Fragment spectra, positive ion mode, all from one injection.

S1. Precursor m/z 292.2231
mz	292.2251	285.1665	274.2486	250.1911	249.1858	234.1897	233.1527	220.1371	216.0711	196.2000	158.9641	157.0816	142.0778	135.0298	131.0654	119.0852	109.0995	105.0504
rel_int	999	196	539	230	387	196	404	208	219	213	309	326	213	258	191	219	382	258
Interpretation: The ion is C16H31NNaO2+. Another ion of the same compound would help confirm this. Some main peaks are unassigned, so the spectrum may be mixed. Observed at 9.7 min.

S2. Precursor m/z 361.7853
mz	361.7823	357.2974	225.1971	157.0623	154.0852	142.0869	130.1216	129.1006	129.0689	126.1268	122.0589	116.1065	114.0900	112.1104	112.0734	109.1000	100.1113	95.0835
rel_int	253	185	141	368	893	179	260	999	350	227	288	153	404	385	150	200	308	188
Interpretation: Fragments with one fitting formula: 126.1268 C8H16N+, 112.1104 C7H14N+, 100.1113 C6H14N+. Formula: undetermined. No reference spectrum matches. Observed at 8.3 min.

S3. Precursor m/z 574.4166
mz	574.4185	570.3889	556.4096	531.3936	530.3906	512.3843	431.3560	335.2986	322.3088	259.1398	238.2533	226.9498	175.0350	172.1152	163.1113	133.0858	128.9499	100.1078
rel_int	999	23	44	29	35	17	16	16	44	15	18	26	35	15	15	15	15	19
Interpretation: Candidate ion formulas, none certain: C33H56N3O5+ (score 0.25, explains 72%). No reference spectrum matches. Observed at 12.7 min.

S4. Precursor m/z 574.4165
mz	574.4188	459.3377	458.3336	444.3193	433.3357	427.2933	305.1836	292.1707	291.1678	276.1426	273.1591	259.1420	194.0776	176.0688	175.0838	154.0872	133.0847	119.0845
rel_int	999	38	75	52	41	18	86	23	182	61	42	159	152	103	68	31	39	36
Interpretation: Candidate ion formulas, none certain: C33H56N3O5+ (score 0.13, explains 93%). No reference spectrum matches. Observed at 13.7 min.

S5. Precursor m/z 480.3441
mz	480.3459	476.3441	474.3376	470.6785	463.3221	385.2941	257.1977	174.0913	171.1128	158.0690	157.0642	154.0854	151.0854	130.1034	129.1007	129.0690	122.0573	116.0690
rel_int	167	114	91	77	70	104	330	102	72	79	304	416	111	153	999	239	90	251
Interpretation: Fragments with one fitting formula: 116.0690 C5H10NO2+. Formula: undetermined. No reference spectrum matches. Observed at 7.7 min.

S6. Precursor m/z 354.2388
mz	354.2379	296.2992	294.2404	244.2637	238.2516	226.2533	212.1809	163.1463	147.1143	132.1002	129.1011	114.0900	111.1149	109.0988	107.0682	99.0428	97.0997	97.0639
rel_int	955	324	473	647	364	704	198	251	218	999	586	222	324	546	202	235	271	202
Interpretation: Fragments with one fitting formula: 111.1149 C8H15+, 107.0682 C4H11O3+, 97.0997 C7H13+. Candidate ion formulas, none certain: C16H37NO5P+ (score 0.18, explains 70%). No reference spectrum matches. Observed at 10.2 min.

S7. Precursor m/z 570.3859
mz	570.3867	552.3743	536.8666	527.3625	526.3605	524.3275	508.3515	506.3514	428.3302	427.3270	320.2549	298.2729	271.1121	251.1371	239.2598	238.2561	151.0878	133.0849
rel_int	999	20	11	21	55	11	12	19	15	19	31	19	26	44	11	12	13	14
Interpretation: Mass differences fit H2O to 552.3743. Candidate ion formulas, none certain: C33H52N3O5+ (score 0.23, explains 88%). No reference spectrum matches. Observed at 10.8 min.

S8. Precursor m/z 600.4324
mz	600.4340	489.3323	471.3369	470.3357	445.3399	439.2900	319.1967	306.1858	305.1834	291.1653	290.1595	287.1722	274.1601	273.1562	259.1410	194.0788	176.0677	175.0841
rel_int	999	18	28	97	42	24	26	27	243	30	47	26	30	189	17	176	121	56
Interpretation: Candidate ion formulas, none certain: C33H63NO6P+ (score 0.13, explains 100%). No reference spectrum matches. Observed at 13.8 min.

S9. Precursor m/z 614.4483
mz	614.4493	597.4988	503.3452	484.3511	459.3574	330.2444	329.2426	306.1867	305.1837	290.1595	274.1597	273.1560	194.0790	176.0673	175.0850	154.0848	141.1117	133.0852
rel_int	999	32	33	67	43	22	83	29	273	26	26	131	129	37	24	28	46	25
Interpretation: Candidate ion formulas, none certain: C34H65NO6P+ (score 0.17, explains 93%). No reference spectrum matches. Observed at 14.1 min.

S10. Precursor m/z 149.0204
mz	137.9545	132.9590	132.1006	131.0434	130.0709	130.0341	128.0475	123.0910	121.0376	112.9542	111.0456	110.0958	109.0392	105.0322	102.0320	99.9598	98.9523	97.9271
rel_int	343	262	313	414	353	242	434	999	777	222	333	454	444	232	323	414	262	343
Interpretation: Formula: undetermined. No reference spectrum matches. Observed at 7.8 min.

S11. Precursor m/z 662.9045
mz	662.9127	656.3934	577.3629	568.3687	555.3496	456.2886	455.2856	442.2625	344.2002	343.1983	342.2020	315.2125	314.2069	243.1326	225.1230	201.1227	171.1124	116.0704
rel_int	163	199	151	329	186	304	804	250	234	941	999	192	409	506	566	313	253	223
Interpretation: Fragments with one fitting formula: 116.0704 C5H10NO2+. Formula: undetermined. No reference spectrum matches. Observed at 7.7 min.

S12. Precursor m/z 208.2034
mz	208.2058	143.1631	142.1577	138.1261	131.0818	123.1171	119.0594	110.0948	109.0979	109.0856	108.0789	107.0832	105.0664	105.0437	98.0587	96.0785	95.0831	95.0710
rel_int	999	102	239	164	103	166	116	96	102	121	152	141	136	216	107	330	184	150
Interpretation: Fragments with one fitting formula: 142.1577 C9H20N+. Formula: undetermined. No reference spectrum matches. Observed at 8.2 min.

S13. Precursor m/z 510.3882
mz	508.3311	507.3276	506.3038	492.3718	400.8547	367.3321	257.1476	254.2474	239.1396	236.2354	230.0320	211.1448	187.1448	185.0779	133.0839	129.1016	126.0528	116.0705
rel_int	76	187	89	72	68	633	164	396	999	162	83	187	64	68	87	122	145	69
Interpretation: Fragments with one fitting formula: 116.0705 C5H10NO2+. Candidate ion formulas, none certain: C26H57NO6P+ (score 0.14, explains 76%); C28H52N3O5+ (score 0.10, explains 81%). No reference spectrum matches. Observed at 11.1 min.

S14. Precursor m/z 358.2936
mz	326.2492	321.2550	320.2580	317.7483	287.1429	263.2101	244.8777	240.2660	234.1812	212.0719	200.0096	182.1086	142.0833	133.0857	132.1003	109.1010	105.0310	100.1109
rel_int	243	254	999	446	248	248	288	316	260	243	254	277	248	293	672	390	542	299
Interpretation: Tentative composition C20H40NO4+. Observed at 10.8 min.

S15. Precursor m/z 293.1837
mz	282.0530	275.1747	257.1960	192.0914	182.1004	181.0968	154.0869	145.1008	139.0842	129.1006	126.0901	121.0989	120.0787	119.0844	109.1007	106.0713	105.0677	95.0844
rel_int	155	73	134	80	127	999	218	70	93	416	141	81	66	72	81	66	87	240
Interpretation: Tentative composition C16H25N2O3+. Observed at 7.6 min.
Peak formulas, by exact mass: 275.1747 C16H23N2O2+ loss of H2O; 181.0968 C9H13N2O2+; 145.1008 C11H13+; 139.0842 C7H11N2O+; 126.0901 C7H12NO+; 121.0989 C9H13+; 120.0787 C8H10N+; 119.0844 C9H11+; 109.1007 C8H13+; 105.0677 C8H9+; 95.0844 C7H11+

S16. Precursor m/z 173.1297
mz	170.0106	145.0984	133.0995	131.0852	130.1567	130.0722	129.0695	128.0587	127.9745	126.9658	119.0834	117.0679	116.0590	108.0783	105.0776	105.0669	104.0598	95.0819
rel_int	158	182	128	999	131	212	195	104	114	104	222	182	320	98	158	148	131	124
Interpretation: Tentative composition C13H17+. A better scan would help confirm this. Observed at 12.9 min.
Peak formulas, by exact mass: 145.0984 C11H13+ loss of C2H4; 133.0995 C10H13+ loss of C3H4; 131.0852 C10H11+ loss of C3H6; 129.0695 C10H9+ loss of C3H8; 119.0834 C9H11+ loss of C4H6; 117.0679 C9H9+ loss of C4H8

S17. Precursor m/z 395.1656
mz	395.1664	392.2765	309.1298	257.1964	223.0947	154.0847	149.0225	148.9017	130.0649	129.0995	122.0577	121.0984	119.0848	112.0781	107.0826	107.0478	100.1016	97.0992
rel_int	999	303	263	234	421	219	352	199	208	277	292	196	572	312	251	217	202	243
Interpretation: Tentative composition C18H28NaO8+. A better scan would help confirm this. Observed at 8.8 min.

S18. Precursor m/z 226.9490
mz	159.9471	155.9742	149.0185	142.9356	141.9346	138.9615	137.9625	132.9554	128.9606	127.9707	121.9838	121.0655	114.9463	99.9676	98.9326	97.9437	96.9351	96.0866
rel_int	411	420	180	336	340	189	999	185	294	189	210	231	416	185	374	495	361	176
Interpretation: Formula: undetermined. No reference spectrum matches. Observed at 13.3 min.

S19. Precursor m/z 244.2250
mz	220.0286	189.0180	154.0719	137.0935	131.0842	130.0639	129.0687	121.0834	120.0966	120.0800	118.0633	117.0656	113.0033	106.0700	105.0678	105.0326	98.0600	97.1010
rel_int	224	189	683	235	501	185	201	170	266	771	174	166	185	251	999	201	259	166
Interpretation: Fragments with one fitting formula: 97.1010 C7H13+. Formula: undetermined. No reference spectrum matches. Observed at 8.2 min.

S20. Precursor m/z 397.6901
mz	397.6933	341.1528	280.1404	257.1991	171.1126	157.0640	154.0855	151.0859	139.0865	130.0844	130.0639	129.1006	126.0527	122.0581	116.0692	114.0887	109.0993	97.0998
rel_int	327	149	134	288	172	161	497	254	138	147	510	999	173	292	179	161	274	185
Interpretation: Fragments with one fitting formula: 116.0692 C5H10NO2+, 97.0998 C7H13+. Formula: undetermined. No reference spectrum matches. Observed at 7.6 min.

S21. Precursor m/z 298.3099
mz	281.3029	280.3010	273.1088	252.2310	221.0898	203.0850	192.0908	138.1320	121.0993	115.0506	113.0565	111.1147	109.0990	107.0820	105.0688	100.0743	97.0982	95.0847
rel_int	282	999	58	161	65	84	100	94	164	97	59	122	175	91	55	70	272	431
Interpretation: The ion is C19H40NO+. Observed at 10.5 min.

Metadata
Source: Xenorhabdus
Instrument: impact
Preparation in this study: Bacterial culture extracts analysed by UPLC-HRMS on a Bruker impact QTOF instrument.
Title: Xenorhabdus Photorhabdus GoetheUni
MassIVE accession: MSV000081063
